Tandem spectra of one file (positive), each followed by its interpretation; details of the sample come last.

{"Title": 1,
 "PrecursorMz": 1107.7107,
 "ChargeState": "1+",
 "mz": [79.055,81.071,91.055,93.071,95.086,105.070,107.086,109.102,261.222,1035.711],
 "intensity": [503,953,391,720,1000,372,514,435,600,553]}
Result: By mass alone: 109.102 C8H13+, 107.086 C8H11+, 105.070 C8H9+, 95.086 C7H11+, 93.071 C7H9+, 91.055 C7H7+, 81.071 C6H9+, 79.055 C6H7+. Observed at 14.6 min.

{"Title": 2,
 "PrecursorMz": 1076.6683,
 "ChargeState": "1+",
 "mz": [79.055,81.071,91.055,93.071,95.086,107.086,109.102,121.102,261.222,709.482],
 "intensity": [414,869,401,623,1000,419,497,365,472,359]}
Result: By mass alone: 109.102 C8H13+, 107.086 C8H11+, 95.086 C7H11+, 93.071 C7H9+, 91.055 C7H7+, 81.071 C6H9+, 79.055 C6H7+. Observed at 14.6 min.

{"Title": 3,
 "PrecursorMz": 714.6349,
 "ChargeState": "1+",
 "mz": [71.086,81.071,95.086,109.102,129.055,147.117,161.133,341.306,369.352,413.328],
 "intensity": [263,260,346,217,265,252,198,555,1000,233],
 "label": ["C5H11+","C6H9+","C7H11+","C8H13+","C6H9O3+","C11H15+","C12H17+","C21H41O3+","C27H45+",""]}
Result: Tentative composition C46H84NO4+. Observed at 14.6 min.

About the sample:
Species: Homo sapiens
Mass spectrometer: Q-Exactive
Study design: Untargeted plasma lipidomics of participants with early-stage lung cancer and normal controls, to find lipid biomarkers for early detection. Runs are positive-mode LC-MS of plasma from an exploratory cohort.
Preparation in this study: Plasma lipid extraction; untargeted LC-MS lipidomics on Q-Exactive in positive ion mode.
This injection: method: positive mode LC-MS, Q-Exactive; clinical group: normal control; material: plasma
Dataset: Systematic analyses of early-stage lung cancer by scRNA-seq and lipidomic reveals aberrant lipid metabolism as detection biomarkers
